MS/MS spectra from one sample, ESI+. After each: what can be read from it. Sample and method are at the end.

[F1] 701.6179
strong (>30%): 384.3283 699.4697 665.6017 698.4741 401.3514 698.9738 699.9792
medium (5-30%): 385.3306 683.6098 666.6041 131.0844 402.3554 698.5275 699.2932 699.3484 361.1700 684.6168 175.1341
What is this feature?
Tentative composition C44H81N2O4+. RT = 8.2 min

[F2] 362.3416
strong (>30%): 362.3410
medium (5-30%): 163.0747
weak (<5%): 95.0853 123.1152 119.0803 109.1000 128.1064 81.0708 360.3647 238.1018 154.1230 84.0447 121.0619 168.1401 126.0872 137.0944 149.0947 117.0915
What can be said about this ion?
Tentative composition C24H44NO+. A better scan would help confirm this. RT = 8.2 min

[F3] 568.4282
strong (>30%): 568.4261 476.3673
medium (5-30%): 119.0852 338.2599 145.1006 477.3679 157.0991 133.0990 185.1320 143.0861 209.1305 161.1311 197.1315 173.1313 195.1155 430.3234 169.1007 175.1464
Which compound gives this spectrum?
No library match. Formula: undetermined. By mass alone: 173.1313 C13H17+, 169.1007 C13H13+, 145.1006 C11H13+, 143.0861 C11H11+, 119.0852 C9H11+. RT = 8.2 min

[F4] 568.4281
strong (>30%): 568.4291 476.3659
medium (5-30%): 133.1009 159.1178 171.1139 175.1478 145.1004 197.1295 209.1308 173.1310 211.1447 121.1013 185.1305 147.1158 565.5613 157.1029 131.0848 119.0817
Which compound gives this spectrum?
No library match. Formula: undetermined. By mass alone: 147.1158 C11H15+, 145.1004 C11H13+, 133.1009 C10H13+, 131.0848 C10H11+, 121.1013 C9H13+. RT = 8.2 min

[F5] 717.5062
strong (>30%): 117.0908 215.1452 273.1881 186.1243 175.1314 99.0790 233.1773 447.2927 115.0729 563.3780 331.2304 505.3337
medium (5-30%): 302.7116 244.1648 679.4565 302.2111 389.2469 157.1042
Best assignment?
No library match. Formula: undetermined. RT = 8.2 min

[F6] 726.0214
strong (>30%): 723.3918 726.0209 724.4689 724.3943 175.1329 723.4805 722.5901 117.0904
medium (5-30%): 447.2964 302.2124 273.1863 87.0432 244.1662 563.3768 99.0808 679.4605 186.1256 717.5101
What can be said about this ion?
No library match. Formula: undetermined. By mass alone: 99.0808 C6H11O+, 87.0432 C4H7O2+. RT = 8.2 min

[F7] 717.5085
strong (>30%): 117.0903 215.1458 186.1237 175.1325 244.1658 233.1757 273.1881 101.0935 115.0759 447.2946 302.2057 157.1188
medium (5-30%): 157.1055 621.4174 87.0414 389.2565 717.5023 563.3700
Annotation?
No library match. Formula: undetermined. By mass alone: 115.0759 C6H11O2+. RT = 8.3 min

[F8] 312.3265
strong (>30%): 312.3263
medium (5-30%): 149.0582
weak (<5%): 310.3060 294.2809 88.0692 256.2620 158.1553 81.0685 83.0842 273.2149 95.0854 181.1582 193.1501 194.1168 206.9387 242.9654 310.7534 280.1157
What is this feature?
Tentative composition C20H42NO+. A better scan would help confirm this. RT = 8.3 min

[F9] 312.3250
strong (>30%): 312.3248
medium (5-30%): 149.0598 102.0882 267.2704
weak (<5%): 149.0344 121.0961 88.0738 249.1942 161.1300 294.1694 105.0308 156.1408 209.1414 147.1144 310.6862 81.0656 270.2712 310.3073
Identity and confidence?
Tentative composition C20H42NO+. A better scan would help confirm this. RT = 8.3 min

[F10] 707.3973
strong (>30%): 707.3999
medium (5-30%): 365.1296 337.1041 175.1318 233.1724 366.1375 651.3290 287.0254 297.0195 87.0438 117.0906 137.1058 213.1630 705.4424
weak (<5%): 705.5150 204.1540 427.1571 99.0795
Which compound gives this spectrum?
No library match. Formula: undetermined. By mass alone: 87.0438 C4H7O2+. RT = 8.3 min

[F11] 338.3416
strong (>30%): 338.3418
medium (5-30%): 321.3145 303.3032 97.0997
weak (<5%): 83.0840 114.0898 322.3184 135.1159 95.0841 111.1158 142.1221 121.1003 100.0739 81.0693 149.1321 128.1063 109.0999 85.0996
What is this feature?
A weak lead: FA 22:1 amide, C22H43NO, [M+H]+. Confidence 0.51. RT = 8.3 min.
Annotated peaks: 81.0693 C6H9+; 111.1158 C8H15+; 121.1003 C9H13+; 128.1063 C7H14NO+; 135.1159 C10H15+; 142.1221 C8H16NO+; 149.1321 C11H17+; 303.3032 C22H39+; 321.3145 C22H41O+; 338.3418 C22H44NO+ (precursor)

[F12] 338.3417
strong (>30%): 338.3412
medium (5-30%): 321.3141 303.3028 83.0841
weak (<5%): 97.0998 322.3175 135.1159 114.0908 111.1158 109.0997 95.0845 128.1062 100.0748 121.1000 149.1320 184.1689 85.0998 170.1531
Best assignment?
Likely the lipid FA 22:1 amide (C22H43NO, [M+H]+). A better scan would help confirm this. Confidence 0.70. RT = 8.3 min.
Annotated peaks: 95.0845 C7H11+; 100.0748 C5H10NO+; 111.1158 C8H15+; 114.0908 C6H12NO+; 121.1000 C9H13+; 128.1062 C7H14NO+; 135.1159 C10H15+; 149.1320 C11H17+; 170.1531 C10H20NO+; 184.1689 C11H22NO+; 303.3028 C22H39+; 321.3141 C22H41O+; 338.3412 C22H44NO+ (precursor)

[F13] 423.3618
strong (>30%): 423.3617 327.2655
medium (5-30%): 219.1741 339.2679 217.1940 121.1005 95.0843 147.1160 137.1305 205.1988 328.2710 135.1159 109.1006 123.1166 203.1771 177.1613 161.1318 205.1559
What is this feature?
C30H47O+; most likely C30H46O as [M+H]+. No structure assigned. Confidence 0.82. RT = 8.3 min.
Annotated peaks: 109.1006 C8H13+; 121.1005 C9H13+; 123.1166 C9H15+; 135.1159 C10H15+; 147.1160 C11H15+; 161.1318 C12H17+; 217.1940 C16H25+; 219.1741 C15H23O+; 339.2679 C24H35O+; 423.3617 C30H47O+ (precursor)

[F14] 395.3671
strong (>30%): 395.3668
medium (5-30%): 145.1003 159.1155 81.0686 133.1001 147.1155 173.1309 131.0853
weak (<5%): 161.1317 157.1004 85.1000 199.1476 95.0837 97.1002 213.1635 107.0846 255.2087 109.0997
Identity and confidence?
Ion formula C29H47+; adduct and structure open. A better scan would help confirm this. Confidence 0.94. RT = 8.3 min.
Annotated peaks: 97.1002 C7H13+; 107.0846 C8H11+; 131.0853 C10H11+; 133.1001 C10H13+; 145.1003 C11H13+; 157.1004 C12H13+; 161.1317 C12H17+; 199.1476 C15H19+; 213.1635 C16H21+; 395.3668 C29H47+ (precursor)
Ranked candidates: Ikshusterol, CCC(CCC(C)C1CCC2C3C(O)C=C4CC(O)CCC4(C)C3CCC12C)C(C)C as [M+H-2H2O]+, p=11%; CC=C(CCC(C)C1CCC2C3CC=C4C=CCCC4(C)C3CCC12C)C(C)C as [M+H]+, p=10%; CCC(C=CC(C)C1CCC2C3CC=C4C=CCCC4(C)C3CCC12C)C(C)C as [M+H]+, p=6%; Stigmast-4-ene-3,6-diol, CCC(CCC(C)C1CCC2C3CC(O)C4=CC(O)CCC4(C)C3CCC12C)C(C)C as [M+H-2H2O]+, p=4%; other, p=69%

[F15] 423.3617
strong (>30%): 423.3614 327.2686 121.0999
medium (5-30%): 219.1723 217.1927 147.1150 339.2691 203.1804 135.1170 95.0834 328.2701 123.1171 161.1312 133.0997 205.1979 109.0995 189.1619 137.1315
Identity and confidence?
Ion formula C30H47O+; adduct and structure open. A better scan would help confirm this. RT = 8.3 min

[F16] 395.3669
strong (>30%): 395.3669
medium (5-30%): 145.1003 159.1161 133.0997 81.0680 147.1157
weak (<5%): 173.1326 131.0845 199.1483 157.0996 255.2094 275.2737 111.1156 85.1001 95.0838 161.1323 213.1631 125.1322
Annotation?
Tentative composition C29H47+. Class: Steroids and steroid derivatives. Confidence 0.88. RT = 8.4 min.
Annotated peaks: 85.1001 C6H13+; 125.1322 C9H17+; 131.0845 C10H11+; 145.1003 C11H13+; 147.1157 C11H15+; 159.1161 C12H15+; 161.1323 C12H17+; 173.1326 C13H17+; 199.1483 C15H19+; 213.1631 C16H21+; 255.2094 C19H27+; 275.2737 C20H35+; 395.3669 C29H47+ (precursor)
Ranked candidates: Ikshusterol, CCC(CCC(C)C1CCC2C3C(O)C=C4CC(O)CCC4(C)C3CCC12C)C(C)C as [M+H-2H2O]+, p=19%; Stigmast-4-ene-3,6-diol, CCC(CCC(C)C1CCC2C3CC(O)C4=CC(O)CCC4(C)C3CCC12C)C(C)C as [M+H-2H2O]+, p=4%; CCC(CCC(C)C1CCC2C3C=CC4=CC=CCC4(C)C3CCC12C)C(C)C as [M+H]+, p=4%; other, p=73%

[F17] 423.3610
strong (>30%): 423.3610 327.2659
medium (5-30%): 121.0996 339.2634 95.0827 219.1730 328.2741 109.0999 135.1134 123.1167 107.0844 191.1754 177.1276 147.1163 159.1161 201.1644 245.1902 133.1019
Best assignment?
C30H47O+; most likely C30H46O as [M+H]+. No structure assigned. RT = 8.4 min

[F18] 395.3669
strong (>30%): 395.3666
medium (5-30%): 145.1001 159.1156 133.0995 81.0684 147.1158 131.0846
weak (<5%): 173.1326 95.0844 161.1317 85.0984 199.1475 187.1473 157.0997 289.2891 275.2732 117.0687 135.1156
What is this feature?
Ion formula C29H47+; adduct and structure open. A better scan would help confirm this. Confidence 0.94. RT = 8.4 min.
Annotated peaks: 131.0846 C10H11+; 135.1156 C10H15+; 145.1001 C11H13+; 147.1158 C11H15+; 159.1156 C12H15+; 161.1317 C12H17+; 173.1326 C13H17+; 187.1473 C14H19+; 199.1475 C15H19+; 275.2732 C20H35+; 289.2891 C21H37+; 395.3666 C29H47+ (precursor)
Ranked candidates: Ikshusterol, CCC(CCC(C)C1CCC2C3C(O)C=C4CC(O)CCC4(C)C3CCC12C)C(C)C as [M+H-2H2O]+, p=11%; CC=C(CCC(C)C1CCC2C3CC=C4C=CCCC4(C)C3CCC12C)C(C)C as [M+H]+, p=10%; CCC(C=CC(C)C1CCC2C3CC=C4C=CCCC4(C)C3CCC12C)C(C)C as [M+H]+, p=6%; Stigmast-4-ene-3,6-diol, CCC(CCC(C)C1CCC2C3CC(O)C4=CC(O)CCC4(C)C3CCC12C)C(C)C as [M+H-2H2O]+, p=4%; other, p=69%

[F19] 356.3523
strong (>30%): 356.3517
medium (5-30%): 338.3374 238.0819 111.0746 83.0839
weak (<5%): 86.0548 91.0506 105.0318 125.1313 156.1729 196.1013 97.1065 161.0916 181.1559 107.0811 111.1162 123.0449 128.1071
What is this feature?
Tentative composition C22H46NO2+. RT = 8.4 min

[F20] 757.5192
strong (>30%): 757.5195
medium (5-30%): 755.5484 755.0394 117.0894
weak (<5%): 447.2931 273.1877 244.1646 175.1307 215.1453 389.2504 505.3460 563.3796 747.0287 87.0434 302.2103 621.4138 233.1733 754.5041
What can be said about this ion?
Tentative composition C41H75NO9P+. What was isolated is the M+1 isotope of that ion. RT = 8.4 min

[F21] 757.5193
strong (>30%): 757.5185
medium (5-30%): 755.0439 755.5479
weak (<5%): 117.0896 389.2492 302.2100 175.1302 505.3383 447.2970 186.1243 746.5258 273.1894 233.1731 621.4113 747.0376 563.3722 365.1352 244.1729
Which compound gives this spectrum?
Tentative composition C41H75NO9P+. What was isolated is the M+1 isotope of that ion. RT = 8.4 min

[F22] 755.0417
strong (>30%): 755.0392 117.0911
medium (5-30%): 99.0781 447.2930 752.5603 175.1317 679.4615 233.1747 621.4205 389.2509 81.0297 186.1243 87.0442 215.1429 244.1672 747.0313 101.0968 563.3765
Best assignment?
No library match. Formula: undetermined. By mass alone: 117.0911 C6H13O2+, 87.0442 C4H7O2+. RT = 8.4 min

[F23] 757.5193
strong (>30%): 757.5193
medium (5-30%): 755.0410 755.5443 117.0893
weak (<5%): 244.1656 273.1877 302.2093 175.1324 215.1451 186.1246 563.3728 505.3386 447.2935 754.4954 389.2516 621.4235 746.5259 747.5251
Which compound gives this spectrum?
Tentative composition C41H75NO9P+. What was isolated is the M+1 isotope of that ion. RT = 8.4 min

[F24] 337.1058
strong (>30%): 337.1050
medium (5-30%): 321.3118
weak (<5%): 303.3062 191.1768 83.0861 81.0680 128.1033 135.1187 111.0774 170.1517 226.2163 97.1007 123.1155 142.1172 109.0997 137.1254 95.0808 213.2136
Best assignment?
Tentative composition C18H18NaO5+. A better scan would help confirm this. RT = 8.4 min

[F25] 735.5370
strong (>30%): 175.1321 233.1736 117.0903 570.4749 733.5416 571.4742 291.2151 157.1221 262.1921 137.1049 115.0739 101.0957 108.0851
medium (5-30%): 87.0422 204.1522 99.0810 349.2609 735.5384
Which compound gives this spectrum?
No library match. Formula: undetermined. By mass alone: 157.1221 C9H17O2+, 99.0810 C6H11O+. RT = 8.4 min

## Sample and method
Organism: Homo sapiens
Mass spectrometer: maXis
Material: feces
Title: Danone fermentation study
Tags: fecal, fermentation, fermented foods
Repository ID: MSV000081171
